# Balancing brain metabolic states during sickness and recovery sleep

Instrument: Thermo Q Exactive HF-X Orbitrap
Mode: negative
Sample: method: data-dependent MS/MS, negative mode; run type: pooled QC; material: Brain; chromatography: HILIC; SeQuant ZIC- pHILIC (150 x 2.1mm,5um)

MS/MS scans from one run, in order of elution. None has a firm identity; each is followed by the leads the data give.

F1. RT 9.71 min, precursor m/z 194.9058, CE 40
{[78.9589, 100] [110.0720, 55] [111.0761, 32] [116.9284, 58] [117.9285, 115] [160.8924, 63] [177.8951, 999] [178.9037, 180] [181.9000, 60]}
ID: Likely inorganic or metal-containing ion.

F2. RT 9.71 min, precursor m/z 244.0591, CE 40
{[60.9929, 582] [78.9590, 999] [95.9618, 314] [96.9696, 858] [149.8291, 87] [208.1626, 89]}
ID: Ranked ion formulas (unconfirmed): C6H15NO7P- (85% of fragment height). Under C6H15NO7P-: fragment formulas: 96.9696 H2O4P-, 78.9590 O3P-, 60.9929 CHO3-. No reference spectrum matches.

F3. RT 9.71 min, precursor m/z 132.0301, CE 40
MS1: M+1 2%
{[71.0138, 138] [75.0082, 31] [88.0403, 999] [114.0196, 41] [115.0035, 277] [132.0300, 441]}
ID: Likely Aspartic acid, NC(CC(=O)O)C(=O)O or a close isomer (C4H7NO4, [M-H]-). Likely class: Carboxylic acids and derivatives.
Assigned peaks: 71.0138: C3H3O2- loss of CH3NO2; 88.0403: C3H6NO2- loss of CO2; 114.0196: C4H4NO3- loss of H2O; 115.0035: C4H3O4- loss of NH3; 132.0300: precursor
Chance of each structure for C4H7NO4 [M-H]-: Aspartic acid, NC(CC(=O)O)C(=O)O: 0.49; not listed: 0.51

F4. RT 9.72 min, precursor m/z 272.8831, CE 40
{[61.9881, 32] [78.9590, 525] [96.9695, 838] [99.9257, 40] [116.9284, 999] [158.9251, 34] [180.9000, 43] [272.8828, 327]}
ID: Likely inorganic or metal-containing ion. A better scan would help confirm this.

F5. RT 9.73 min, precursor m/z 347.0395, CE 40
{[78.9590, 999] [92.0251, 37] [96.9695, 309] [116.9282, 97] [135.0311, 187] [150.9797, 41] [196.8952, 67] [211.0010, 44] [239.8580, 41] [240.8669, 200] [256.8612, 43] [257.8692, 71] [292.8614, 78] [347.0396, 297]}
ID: Likely Inosine-5'-monophosphate, O=c1nc[nH]c2c1ncn2C1OC(COP(=O)(O)O)C(O)C1O (C10H13N4O8P, [M-H]-). Likely class: Purine nucleotides. The spectrum may be mixed.
Assigned peaks: 78.9590: O3P- metaphosphate; 96.9695: H2O4P- dihydrogen phosphate; 135.0311: C5H3N4O- (piece *n1cnc2c(=O)nc[nH]c21); 150.9797: C3H4O5P-; 211.0010: C5H8O7P- (piece *C1OC(COP(=O)(O)O)C(O)C1O); 347.0396: precursor
Chance of each structure for C10H13N4O8P [M-H]-: Inosine-5'-monophosphate, O=c1nc[nH]c2c1ncn2C1OC(COP(=O)(O)O)C(O)C1O: 0.89; not listed: 0.11

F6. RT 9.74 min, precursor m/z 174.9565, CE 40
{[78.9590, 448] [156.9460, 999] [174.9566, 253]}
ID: Tentatively Medronic acid, O=P(O)(O)CP(=O)(O)O or a related isomer (CH6O6P2, [M-H]-).
Assigned peaks: 78.9590: O3P- loss of CH5O3P; 156.9460: CH3O5P2- loss of H2O; 174.9566: precursor
Chance of each structure for CH6O6P2 [M-H]-: Medronic acid, O=P(O)(O)CP(=O)(O)O: 0.46; [hydroxy(hydroxymethyl)phosphoryl]phosphonic acid, O=P(O)(O)P(=O)(O)CO: 0.05; not listed: 0.49

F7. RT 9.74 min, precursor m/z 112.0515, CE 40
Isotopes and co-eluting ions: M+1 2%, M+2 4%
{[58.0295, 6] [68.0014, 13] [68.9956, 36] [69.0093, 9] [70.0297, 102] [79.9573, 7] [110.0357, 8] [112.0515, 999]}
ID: [M-H]- of C4H7N3O; best candidate, uncertain: Creatinine, CN1CC(=O)NC1=N.
Assigned peaks: 58.0295: C2H4NO- loss of C2H2N2; 68.0014: C2N2O-•; 69.0093: C2HN2O- loss of C2H5N; 70.0297: C3H4NO- loss of CH2N2; 112.0515: precursor
Chance of each structure for C4H7N3O [M-H]-: Creatinine, CN1CC(=O)NC1=N: 0.63; not listed: 0.37

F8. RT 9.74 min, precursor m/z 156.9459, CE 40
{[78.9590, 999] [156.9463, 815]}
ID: Ion formula CH3O5P2-; adduct and structure open. Another ion of the same compound would help confirm this. The spectrum may be mixed.

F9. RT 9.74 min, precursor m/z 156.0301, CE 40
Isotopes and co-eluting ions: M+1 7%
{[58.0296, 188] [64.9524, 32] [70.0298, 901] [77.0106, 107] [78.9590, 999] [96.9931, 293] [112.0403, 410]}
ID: C6H6NO4-; most likely C6H7NO4 as [M-H]-. No structure assigned.
Assigned peaks: 58.0296: C2H4NO- loss of C4H2O3; 70.0298: C3H4NO- loss of C3H2O3; 96.9931: C4HO3- loss of C2H5NO; 112.0403: C5H6NO2- loss of CO2
Chance of each structure for C6H7NO4 [M-H]-: N-(2,5-dioxooxolan-3-yl)acetamide, CC(=O)NC1CC(=O)OC1=O: 0.19; CC(=O)N1C(=O)CC1C(=O)O (in silico): 0.04; CC(=O)NC(=O)C=CC(=O)O (in silico): 0.03; not listed: 0.74

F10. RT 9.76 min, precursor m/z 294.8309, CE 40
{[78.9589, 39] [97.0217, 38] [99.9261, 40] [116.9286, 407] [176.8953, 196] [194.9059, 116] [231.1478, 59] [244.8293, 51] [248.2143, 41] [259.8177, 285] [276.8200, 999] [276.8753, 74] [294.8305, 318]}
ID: Likely inorganic or metal-containing ion.

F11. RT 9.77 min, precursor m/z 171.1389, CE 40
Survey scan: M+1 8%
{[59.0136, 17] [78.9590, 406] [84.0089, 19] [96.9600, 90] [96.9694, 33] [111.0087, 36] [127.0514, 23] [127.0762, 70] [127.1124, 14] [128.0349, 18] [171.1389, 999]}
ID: Best ion formula, uncertain: C10H19O2-. A better scan would help confirm this.

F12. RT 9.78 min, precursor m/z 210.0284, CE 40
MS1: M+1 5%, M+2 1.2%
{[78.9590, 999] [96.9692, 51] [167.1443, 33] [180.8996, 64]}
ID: [M-H]- of C4H10N3O5P; best candidate, uncertain: Phosphocreatine, CN(CC(=O)O)C(=N)NP(=O)(O)O.
Assigned peaks: 78.9590: O3P-; 96.9692: H2O4P-
Chance of each structure for C4H10N3O5P [M-H]-: Phosphocreatine, CN(CC(=O)O)C(=N)NP(=O)(O)O: 0.52; phosphono 2-[carbamimidoyl(methyl)amino]acetate, CN(CC(=O)OP(=O)(O)O)C(=N)N: 0.05; not listed: 0.43

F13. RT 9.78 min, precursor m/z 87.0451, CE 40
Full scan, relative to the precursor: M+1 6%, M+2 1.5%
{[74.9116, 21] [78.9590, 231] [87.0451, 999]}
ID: Best ion formula, uncertain: C4H7O2-. A better scan would help confirm this.

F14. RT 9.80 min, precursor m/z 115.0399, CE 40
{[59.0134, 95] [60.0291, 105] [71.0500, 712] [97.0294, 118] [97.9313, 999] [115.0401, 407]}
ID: C5H7O3-; most likely C5H8O3 as [M-H]-. No structure assigned. The spectrum may be mixed.

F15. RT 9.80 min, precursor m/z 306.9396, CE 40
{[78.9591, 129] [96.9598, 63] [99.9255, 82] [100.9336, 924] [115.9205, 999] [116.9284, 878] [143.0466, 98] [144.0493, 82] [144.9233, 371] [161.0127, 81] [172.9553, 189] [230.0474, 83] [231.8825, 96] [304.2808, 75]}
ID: Likely inorganic or metal-containing ion.

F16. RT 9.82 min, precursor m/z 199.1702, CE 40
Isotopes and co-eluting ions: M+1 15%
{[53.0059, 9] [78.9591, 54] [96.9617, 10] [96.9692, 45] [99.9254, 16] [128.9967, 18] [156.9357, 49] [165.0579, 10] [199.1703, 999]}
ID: Ion formula C12H23O2-; adduct and structure open.

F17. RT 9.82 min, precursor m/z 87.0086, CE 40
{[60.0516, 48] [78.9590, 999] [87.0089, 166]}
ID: Ion formula C3H3O3-; adduct and structure open. A better scan would help confirm this. The spectrum may be mixed.

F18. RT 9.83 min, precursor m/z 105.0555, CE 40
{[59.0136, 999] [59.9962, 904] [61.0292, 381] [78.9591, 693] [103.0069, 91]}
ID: Tentatively Diethylene glycol, OCCOCCO or a related isomer (C4H10O3, [M-H]-). Much of the strong signal is not assigned to this ion.

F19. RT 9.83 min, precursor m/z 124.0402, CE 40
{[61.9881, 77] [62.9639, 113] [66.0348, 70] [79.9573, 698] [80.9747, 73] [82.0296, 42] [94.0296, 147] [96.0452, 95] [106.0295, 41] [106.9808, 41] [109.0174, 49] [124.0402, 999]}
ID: Ion formula C6H6NO2-; adduct and structure open. The spectrum may be mixed.

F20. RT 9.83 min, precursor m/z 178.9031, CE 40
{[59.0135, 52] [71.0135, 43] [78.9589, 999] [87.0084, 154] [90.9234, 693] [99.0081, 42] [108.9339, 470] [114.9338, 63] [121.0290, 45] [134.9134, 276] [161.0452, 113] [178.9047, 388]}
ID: Precursor loses CO2 to 134.9134. Formula: undetermined. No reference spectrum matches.

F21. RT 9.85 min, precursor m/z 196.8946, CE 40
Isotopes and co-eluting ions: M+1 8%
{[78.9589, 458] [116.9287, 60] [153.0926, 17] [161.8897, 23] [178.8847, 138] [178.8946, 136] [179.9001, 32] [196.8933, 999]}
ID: Likely inorganic or metal-containing ion.

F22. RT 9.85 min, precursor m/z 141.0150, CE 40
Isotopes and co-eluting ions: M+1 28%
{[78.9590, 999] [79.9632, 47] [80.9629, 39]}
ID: Ion formula C2H7NO4P-; adduct and structure open. What was isolated is the M+1 isotope of that ion.

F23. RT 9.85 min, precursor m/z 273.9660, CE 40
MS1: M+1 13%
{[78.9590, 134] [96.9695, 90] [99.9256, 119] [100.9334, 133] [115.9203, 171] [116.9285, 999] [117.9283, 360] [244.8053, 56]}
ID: Likely inorganic or metal-containing ion.

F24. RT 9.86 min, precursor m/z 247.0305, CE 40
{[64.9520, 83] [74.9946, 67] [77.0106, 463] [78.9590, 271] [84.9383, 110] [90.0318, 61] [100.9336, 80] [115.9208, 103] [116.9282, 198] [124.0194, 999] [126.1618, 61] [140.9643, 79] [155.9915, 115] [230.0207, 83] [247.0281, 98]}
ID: Likely inorganic or metal-containing ion. A better scan would help confirm this.

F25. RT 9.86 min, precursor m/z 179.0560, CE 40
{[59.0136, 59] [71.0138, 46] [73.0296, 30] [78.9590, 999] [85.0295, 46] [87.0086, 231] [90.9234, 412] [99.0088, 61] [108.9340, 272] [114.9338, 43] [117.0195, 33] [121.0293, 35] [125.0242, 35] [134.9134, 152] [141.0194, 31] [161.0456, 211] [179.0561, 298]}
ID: Ion formula C6H11O6-; adduct and structure open. Much of the strong signal is not assigned to this ion. The spectrum may be mixed.
